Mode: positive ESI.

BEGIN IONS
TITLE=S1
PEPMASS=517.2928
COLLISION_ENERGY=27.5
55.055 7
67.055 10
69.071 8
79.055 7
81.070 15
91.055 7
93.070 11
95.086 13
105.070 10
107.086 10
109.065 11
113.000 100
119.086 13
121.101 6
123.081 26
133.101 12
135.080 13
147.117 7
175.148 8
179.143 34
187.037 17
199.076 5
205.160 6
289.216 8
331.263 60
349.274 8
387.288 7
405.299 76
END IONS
Best ion formula, uncertain: C26H46O8P+.

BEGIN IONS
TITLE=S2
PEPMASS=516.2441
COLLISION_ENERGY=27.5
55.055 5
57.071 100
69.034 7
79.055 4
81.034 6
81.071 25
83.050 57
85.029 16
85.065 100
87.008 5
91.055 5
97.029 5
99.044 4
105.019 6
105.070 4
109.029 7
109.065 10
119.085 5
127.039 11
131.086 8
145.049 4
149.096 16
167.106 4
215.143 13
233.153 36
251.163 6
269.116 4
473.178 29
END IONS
Best ion formula, uncertain: C24H38NO11+.

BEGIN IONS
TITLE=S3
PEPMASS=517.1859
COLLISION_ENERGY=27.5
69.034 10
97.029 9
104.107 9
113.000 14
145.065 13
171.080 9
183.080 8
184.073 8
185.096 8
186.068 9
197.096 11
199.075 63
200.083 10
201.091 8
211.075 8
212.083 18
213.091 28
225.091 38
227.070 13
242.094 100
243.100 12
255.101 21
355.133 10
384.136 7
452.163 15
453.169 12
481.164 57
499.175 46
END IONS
Precursor loses 2 H2O to 481.164, CH2O2 + H2O to 453.169. Likely formula C30H28O8 ([M+H]+, ion C30H29O8+).

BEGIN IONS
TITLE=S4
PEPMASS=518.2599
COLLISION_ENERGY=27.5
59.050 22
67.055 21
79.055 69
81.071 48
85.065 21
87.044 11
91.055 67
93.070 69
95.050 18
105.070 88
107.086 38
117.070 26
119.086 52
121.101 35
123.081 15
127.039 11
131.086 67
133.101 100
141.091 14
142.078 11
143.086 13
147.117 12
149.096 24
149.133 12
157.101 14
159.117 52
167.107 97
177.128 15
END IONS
Likely formula C24H36O11 ([M+NH4]+, ion C24H40NO11+).

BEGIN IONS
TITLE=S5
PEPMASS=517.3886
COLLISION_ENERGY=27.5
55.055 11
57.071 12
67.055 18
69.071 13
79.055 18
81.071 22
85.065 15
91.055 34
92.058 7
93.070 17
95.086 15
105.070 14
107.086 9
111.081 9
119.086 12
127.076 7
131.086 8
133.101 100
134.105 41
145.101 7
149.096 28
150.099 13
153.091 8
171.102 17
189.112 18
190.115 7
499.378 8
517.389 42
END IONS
Likely formula C32H52O5 ([M+H]+, ion C32H53O5+).

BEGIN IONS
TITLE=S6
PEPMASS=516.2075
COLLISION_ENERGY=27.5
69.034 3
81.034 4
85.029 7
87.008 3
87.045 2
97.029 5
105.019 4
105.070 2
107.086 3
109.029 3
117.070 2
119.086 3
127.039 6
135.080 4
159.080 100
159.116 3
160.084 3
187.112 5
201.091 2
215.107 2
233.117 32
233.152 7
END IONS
Small ions: 127.039 C6H7O3+, 97.029 C5H5O2+, 85.029 C4H5O2+. Candidate ion formulas, none certain: C23H34NO12+ (score 0.90, explains 84%). Top candidate: [M+NH4]+ of C23H30O12. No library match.

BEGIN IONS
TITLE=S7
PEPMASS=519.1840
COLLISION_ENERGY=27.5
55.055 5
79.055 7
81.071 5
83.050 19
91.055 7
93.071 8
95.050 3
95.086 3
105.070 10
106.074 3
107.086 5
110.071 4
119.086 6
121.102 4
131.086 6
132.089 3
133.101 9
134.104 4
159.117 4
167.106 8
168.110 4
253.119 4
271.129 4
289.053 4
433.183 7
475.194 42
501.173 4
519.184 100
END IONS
Precursor loses CO2 to 475.194. Best ion formula, uncertain: C24H32NaO11+.

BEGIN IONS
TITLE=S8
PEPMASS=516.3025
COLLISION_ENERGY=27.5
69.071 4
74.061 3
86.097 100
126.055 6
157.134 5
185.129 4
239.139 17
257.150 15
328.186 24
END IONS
Small ions: 126.055 C6H8NO2+, 86.097 C5H12N+. No confident formula. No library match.

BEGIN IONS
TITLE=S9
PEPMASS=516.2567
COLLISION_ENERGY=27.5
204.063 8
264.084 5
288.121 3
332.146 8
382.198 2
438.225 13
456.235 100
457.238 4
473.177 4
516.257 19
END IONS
Precursor loses C2H4O2 to 456.235. Best ion formula, uncertain: C26H39NNaO8+.

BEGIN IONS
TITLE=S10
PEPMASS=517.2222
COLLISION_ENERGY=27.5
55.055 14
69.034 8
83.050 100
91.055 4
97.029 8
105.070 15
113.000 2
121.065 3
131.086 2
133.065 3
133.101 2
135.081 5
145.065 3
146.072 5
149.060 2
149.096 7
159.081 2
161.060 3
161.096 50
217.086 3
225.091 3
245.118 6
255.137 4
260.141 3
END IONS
Best ion formula, uncertain: C31H33O7+.

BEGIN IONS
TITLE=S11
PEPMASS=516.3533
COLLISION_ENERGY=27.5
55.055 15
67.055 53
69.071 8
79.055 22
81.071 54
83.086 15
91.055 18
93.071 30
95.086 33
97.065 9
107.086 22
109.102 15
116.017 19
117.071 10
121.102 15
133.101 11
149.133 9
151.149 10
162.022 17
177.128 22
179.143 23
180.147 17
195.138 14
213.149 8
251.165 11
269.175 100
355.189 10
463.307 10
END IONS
Best ion formula, uncertain: C27H50NO8+.

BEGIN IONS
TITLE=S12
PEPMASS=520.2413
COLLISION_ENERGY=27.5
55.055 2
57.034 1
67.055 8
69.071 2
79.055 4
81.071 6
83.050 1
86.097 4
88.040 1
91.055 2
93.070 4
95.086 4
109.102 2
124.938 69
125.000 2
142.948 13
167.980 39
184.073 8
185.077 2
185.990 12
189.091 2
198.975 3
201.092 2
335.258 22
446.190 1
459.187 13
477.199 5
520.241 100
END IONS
Best ion formula, uncertain: C24H44NO5P2S+.

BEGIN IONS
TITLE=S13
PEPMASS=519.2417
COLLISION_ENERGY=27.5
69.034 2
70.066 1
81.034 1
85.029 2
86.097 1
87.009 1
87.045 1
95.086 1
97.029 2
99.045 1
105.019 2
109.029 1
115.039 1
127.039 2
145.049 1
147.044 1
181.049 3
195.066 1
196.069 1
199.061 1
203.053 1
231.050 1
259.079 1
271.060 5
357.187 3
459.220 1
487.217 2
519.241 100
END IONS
Precursor loses CH4O to 487.217, C2H4O2 to 459.220. Small ions: 127.039 C6H7O3+, 105.019 C3H5O4+, 97.029 C5H5O2+, 85.029 C4H5O2+, 81.034 C5H5O+. No confident formula. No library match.

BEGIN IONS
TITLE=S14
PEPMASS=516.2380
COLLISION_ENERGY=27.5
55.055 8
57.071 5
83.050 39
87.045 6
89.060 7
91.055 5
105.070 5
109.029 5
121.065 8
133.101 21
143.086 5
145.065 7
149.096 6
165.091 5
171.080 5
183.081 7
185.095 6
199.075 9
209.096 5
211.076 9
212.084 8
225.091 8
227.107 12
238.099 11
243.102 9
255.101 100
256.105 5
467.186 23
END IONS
Best ion formula, uncertain: C31H34NO6+.

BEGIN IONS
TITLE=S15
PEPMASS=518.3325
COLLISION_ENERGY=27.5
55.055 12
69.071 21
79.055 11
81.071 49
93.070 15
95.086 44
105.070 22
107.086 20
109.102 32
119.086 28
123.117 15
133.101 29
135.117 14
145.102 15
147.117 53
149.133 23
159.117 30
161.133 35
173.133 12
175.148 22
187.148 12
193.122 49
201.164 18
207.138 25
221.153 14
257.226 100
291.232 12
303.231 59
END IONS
Small ions: 161.133 C12H17+, 147.117 C11H15+, 109.102 C8H13+, 95.086 C7H11+, 81.071 C6H9+. No confident formula. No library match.

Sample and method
Source given for the study: Leonurus japonicus
Instrument: Q Exactive
Dataset: Reference metabolome of Leonurus japonicus, several tissues, redundant spectra removed
